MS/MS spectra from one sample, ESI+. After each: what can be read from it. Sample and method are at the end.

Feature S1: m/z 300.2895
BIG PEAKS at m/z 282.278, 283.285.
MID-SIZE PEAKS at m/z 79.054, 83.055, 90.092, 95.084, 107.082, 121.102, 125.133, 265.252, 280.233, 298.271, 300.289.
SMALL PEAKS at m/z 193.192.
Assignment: Peaks explained: 125.133 C9H17+, 121.102 C9H13+, 90.092 C4H12NO+, 79.054 C6H7+. Likely formula C18H37NO2 ([M+H]+, ion C18H38NO2+). Elutes at 4.9 min.

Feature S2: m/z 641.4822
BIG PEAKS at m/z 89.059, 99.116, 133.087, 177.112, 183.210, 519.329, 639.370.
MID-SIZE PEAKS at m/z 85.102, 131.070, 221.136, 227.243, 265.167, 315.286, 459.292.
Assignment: Ion formula probably C33H69O11+. A better scan would help confirm this. Estimated probability 0.77. Elutes at 4.9 min.
Chance of each structure for C33H68O11 [M+H]+: 0.10 C13-Alcohol-10-ethoxylate, CCCCCCCCCCCCCOCCOCCOCCOCCOCCOCCOCCOCCOCCOCCO | 0.90 not listed

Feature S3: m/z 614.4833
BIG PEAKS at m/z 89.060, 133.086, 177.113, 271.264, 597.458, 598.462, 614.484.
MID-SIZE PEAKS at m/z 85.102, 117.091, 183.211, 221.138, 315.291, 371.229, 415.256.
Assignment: Neutral losses: NH3 to 597.458. Fragments: 597.458 C31H65O10+, 415.256 C18H39O10+, 271.264 C17H35O2+, 177.113 C8H17O4+, 133.086 C6H13O3+, 89.060 C4H9O2+. Tentatively CCCCCCCCCCCCCOCCOCCOCCOCCOCCOCCOCCOCCOCCO or a related isomer (C31H64O10, [M+NH4]+). Likely class: Organooxygen compounds. Estimated probability 0.51. Elutes at 4.9 min.
Chance of each structure for C31H64O10 [M+NH4]+: 0.37 CCCCCCCCCCCCCOCCOCCOCCOCCOCCOCCOCCOCCOCCO | 0.06 CC(C)CCCCCCCCCCOCCOCCOCCOCCOCCOCCOCCOCCOCCO | 0.04 CCCCCCCCCCC(C)COCCOCCOCCOCCOCCOCCOCCOCCOCCO | 0.53 not listed

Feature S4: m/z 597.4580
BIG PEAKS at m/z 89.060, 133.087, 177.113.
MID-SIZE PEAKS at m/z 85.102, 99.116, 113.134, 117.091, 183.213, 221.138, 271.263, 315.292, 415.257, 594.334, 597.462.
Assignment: Likely formula C31H64O10 ([M+H]+, ion C31H65O10+). Likely class: Organooxygen compounds. Estimated probability 0.81. Elutes at 4.9 min.
Chance of each structure for C31H64O10 [M+H]+: 0.35 CCCCCCCCCCCCCOCCOCCOCCOCCOCCOCCOCCOCCOCCO | 0.04 CCCCCCCCCCC(C)COCCOCCOCCOCCOCCOCCOCCOCCOCCO | 0.04 CC(C)CCCCCCCCCCOCCOCCOCCOCCOCCOCCOCCOCCOCCO | 0.03 CCCCCCCC(CCCCC)OCCOCCOCCOCCOCCOCCOCCOCCOCCO | 0.54 not listed

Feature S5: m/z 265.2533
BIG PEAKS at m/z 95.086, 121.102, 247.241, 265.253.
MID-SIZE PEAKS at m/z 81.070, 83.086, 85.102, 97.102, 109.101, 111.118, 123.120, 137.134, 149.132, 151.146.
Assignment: Main product ions: 121.102 C9H13+, 109.101 C8H13+, 97.102 C7H13+, 95.086 C7H11+, 83.086 C6H11+, 81.070 C6H9+. Composition C18H33O+; not identified further. Likely class: Fatty Acyls. Estimated probability 1.00. Elutes at 5.0 min.

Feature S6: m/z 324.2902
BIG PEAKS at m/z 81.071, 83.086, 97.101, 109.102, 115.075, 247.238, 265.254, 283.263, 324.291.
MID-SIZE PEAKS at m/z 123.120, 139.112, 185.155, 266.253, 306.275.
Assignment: Assigned ions: 265.254 C18H33O+, 81.071 C6H9+. Ion formula probably C20H38NO2+. Estimated probability 0.64. Elutes at 5.0 min.

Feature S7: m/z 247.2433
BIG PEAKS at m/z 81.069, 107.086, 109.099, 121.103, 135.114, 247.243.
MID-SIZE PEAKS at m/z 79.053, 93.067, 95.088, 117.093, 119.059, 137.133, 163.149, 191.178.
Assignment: Ion formula probably C18H31+. This ion alone may not settle the call. Elutes at 5.0 min.

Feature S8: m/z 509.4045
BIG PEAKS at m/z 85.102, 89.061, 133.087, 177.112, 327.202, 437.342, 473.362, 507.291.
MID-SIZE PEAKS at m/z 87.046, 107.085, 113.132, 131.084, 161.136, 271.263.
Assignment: Ion formula probably C27H57O8+. A better scan would help confirm this. Elutes at 5.1 min.

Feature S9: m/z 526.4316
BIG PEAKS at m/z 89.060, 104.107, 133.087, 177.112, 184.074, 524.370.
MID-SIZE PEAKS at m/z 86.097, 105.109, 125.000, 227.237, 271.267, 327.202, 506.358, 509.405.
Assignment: Neutral losses: NH3 to 509.405. Low-mass fragments fit 133.087 C6H13O3+, 104.107 C5H14NO+, 89.060 C4H9O2+, 86.097 C5H12N+. Elutes at 5.1 min.

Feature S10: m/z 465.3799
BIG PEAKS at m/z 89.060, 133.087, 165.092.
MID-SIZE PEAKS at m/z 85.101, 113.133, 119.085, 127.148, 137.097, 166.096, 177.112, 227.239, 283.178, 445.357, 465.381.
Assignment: Likely formula C25H52O7 ([M+H]+, ion C25H53O7+). A better scan would help confirm this. Estimated probability 0.92. Elutes at 5.1 min.
Chance of each structure for C25H52O7 [M+H]+: 0.30 CCCCCCCCCCCCCOCCOCCOCCOCCOCCOCCO | 0.04 CC(C)CCCCCCCCCCOCCOCCOCCOCCOCCOCCO | 0.66 not listed

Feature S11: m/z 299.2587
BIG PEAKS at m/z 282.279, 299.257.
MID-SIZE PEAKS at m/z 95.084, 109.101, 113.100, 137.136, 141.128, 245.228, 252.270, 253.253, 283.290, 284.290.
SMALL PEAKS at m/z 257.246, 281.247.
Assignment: Neutral losses: 3 H2O to 245.228. Composition C18H35O3+; not identified further. A better scan would help confirm this. Much of the strong signal is not assigned to this ion. Elutes at 5.1 min.

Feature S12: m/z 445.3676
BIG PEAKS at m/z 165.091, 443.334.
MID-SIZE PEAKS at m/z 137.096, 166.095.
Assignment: Peaks explained: 165.091 C10H13O2+, 137.096 C9H13O+. Likely formula C29H48O3 ([M+H]+, ion C29H49O3+). Likely class: Prenol lipids. Estimated probability 0.85. Elutes at 5.1 min.
Chance of each structure for C29H48O3 [M+H]+: 0.08 Cc1c(C)c2c(c(C)c1O)CCC(C)(CCCC(C)CCCC(C)CCCC(C)C=O)O2 (in silico) | 0.04 Cc1c(C)c2c(c(C)c1O)CC(=O)C(C)(CCCC(C)CCCC(C)CCCC(C)C)O2 | 0.04 Cc1c(C)c2c(c(C)c1O)CCC(C)(CCCC(C)CCCC(C)CCCC1(C)CO1)O2 (in silico) | 0.84 not listed

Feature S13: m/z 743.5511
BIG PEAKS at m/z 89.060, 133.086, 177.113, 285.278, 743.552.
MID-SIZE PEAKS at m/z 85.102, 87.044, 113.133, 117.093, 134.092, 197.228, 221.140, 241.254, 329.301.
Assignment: Tentatively CCCCCCCCCCCCCCOCCOCCOCCOCCOCCOCCOCCOCCOCCOCCOCCOCCO or a related isomer (C38H78O13, [M+H]+). Likely class: Organooxygen compounds. Estimated probability 0.50. Elutes at 5.1 min.
Chance of each structure for C38H78O13 [M+H]+: 0.27 CCCCCCCCCCCCCCOCCOCCOCCOCCOCCOCCOCCOCCOCCOCCOCCOCCO | 0.73 not listed

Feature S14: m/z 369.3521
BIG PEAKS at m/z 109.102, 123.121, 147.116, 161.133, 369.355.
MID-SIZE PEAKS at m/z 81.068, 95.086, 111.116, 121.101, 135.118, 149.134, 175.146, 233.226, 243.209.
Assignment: Fragment formulas: 161.133 C12H17+, 109.102 C8H13+. Composition C27H45+; not identified further. Elutes at 5.2 min.

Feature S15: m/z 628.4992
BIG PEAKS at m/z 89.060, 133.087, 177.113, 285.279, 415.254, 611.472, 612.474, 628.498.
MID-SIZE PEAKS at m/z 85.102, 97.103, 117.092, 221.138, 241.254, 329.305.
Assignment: Neutral losses: NH3 to 611.472. Fragments: 611.472 C32H67O10+, 415.254 C18H39O10+, 285.279 C18H37O2+, 177.113 C8H17O4+, 133.087 C6H13O3+, 89.060 C4H9O2+. Tentatively CCCCCCCCCCCCCCOCCOCCOCCOCCOCCOCCOCCOCCOCCO or a related isomer (C32H66O10, [M+NH4]+). Likely class: Organooxygen compounds. Estimated probability 0.52. Elutes at 5.3 min.
Chance of each structure for C32H66O10 [M+NH4]+: 0.45 CCCCCCCCCCCCCCOCCOCCOCCOCCOCCOCCOCCOCCOCCO | 0.55 not listed

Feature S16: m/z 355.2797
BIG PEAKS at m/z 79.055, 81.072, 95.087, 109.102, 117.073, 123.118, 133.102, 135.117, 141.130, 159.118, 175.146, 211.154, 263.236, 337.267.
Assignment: Low-mass fragments fit 135.117 C10H15+, 133.102 C10H13+, 109.102 C8H13+, 79.055 C6H7+. Elutes at 5.3 min.

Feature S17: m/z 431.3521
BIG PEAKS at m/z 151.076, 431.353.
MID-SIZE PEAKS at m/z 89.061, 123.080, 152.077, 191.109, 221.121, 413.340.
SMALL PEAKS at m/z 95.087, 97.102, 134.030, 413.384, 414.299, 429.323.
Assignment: Ion formula probably C28H47O3+. A better scan would help confirm this. Estimated probability 0.79. Elutes at 5.4 min.

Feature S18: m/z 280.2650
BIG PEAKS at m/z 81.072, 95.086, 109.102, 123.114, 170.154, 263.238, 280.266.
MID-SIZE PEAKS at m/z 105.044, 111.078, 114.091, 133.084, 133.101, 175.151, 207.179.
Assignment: Neutral losses: NH3 to 263.238. Fragments: 263.238 C18H31O+, 170.154 C10H20NO+, 109.102 C8H13+, 95.086 C7H11+. Tentatively the lipid FA 18:2 amide (C18H33NO, [M+H]+). Estimated probability 0.56. Elutes at 5.4 min.

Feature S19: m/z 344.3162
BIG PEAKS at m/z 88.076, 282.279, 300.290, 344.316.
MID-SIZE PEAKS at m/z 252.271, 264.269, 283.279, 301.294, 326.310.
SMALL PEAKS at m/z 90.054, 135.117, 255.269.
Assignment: Likely formula C20H41NO3 ([M+H]+, ion C20H42NO3+). Estimated probability 0.71. Elutes at 5.4 min.
Chance of each structure for C20H41NO3 [M+H]+: 0.10 4-(hydroxymethyl)-2-methyl-6-tetradecyl-1,3-oxazinan-5-ol, CCCCCCCCCCCCCCC1OC(C)NC(CO)C1O | 0.90 not listed

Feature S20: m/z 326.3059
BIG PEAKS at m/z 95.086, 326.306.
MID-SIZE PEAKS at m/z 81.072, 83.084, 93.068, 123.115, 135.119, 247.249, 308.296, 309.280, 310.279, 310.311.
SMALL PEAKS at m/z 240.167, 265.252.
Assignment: Neutral losses: NH3 to 309.280, H2O to 308.296. Fragments: 309.280 C20H37O2+, 308.296 C20H38NO+, 95.086 C7H11+. Tentatively the lipid NAE 18:1 (C20H39NO2, [M+H]+). Elutes at 5.5 min.

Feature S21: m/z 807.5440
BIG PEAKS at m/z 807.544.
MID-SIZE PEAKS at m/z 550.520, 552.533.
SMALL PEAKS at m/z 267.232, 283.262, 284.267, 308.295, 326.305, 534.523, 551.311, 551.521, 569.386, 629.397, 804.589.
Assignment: Ion formula probably C40H80NaO14+. This ion alone may not settle the call. Elutes at 5.5 min.

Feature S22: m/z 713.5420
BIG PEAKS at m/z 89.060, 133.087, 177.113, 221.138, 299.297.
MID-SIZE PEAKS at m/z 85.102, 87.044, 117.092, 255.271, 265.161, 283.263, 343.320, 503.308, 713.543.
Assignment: Likely formula C37H76O12 ([M+H]+, ion C37H77O12+). Likely class: Organooxygen compounds. Estimated probability 0.90. Elutes at 5.5 min.
Chance of each structure for C37H76O12 [M+H]+: 0.43 CCCCCCCCCCCCCCCOCCOCCOCCOCCOCCOCCOCCOCCOCCOCCOCCO | 0.57 not listed

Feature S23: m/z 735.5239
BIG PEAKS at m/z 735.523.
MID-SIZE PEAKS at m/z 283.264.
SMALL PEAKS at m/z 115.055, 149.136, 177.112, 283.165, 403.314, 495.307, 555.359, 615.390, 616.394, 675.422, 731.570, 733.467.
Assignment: Ion formula probably C37H76NaO12+. This ion alone may not settle the call. Elutes at 5.5 min.

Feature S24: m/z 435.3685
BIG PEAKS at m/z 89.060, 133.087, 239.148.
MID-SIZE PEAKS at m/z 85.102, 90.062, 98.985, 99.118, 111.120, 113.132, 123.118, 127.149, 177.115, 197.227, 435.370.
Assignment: Tentatively CCCCCCCCCCCCCCOCCOCCOCCOCCOCCO or a related isomer (C24H50O6, [M+H]+). Likely class: Organooxygen compounds. A better scan would help confirm this. Estimated probability 0.51. Elutes at 5.5 min.
Chance of each structure for C24H50O6 [M+H]+: 0.40 CCCCCCCCCCCCCCOCCOCCOCCOCCOCCO | 0.60 not listed

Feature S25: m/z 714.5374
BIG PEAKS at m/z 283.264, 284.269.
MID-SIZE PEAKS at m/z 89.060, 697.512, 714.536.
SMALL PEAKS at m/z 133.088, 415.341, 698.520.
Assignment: Fragments: 697.512 C36H73O12+, 283.264 C18H35O2+, 89.060 C4H9O2+. [M+NH4]+ of C36H72O12; probably CCCCCCCCCCCCCCCC(=O)OCCOCCOCCOCCOCCOCCOCCOCCOCCOCCO or a near isomer. Likely class: Fatty Acyls. Estimated probability 0.72. Elutes at 5.6 min.
Chance of each structure for C36H72O12 [M+NH4]+: 0.72 CCCCCCCCCCCCCCCC(=O)OCCOCCOCCOCCOCCOCCOCCOCCOCCOCCO | 0.28 not listed

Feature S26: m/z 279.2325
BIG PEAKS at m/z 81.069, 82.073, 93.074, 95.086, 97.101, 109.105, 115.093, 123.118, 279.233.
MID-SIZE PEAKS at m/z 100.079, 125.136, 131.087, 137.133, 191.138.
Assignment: Composition C18H31O2+; not identified further. A better scan would help confirm this. Estimated probability 0.98. Elutes at 5.7 min.

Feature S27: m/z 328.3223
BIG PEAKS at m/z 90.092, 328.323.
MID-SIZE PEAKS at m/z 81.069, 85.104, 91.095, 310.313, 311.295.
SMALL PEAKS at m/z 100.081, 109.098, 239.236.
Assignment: Neutral losses: H2O to 310.313. Likely formula C20H41NO2 ([M+H]+, ion C20H42NO2+). A better scan would help confirm this. Estimated probability 0.74. Elutes at 5.7 min.
Chance of each structure for C20H41NO2 [M+H]+: 0.08 N-(3-hydroxybutyl)hexadecanamide, CCCCCCCCCCCCCCCC(=O)NCCC(C)O | 0.05 N-(2-hydroxybutyl)hexadecanamide, CCCCCCCCCCCCCCCC(=O)NCC(O)CC | 0.05 N-(4-hydroxybutyl)hexadecanamide, CCCCCCCCCCCCCCCC(=O)NCCCCO | 0.82 not listed

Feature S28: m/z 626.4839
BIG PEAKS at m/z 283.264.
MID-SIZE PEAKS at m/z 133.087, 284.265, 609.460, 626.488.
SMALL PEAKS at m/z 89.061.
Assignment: Main product ions: 609.460 C32H65O10+, 283.264 C18H35O2+, 133.087 C6H13O3+. Tentatively CCCCCCCCCCCCCCCC(=O)OCCOCCOCCOCCOCCOCCOCCOCCO or a related isomer (C32H64O10, [M+NH4]+). Likely class: Fatty Acyls. Estimated probability 0.67. Elutes at 5.7 min.
Chance of each structure for C32H64O10 [M+NH4]+: 0.67 CCCCCCCCCCCCCCCC(=O)OCCOCCOCCOCCOCCOCCOCCOCCO | 0.33 not listed

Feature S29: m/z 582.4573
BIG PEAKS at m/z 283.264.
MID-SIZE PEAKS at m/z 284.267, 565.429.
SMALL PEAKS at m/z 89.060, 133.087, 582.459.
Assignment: [M+NH4]+ of C30H60O9; probably CCCCCCCCCCCCCCCC(=O)OCCOCCOCCOCCOCCOCCOCCO or a near isomer. Likely class: Fatty Acyls. Estimated probability 0.75. Elutes at 5.7 min.
Chance of each structure for C30H60O9 [M+NH4]+: 0.75 CCCCCCCCCCCCCCCC(=O)OCCOCCOCCOCCOCCOCCOCCO | 0.25 not listed

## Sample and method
Organism or sample type: Homo sapiens
Mass spectrometer: maXis
Study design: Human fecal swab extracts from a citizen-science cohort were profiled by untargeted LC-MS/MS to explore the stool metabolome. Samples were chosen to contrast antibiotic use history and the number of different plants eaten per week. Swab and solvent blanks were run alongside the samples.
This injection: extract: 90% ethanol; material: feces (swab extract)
Title: AMG 500 09202016
Accession: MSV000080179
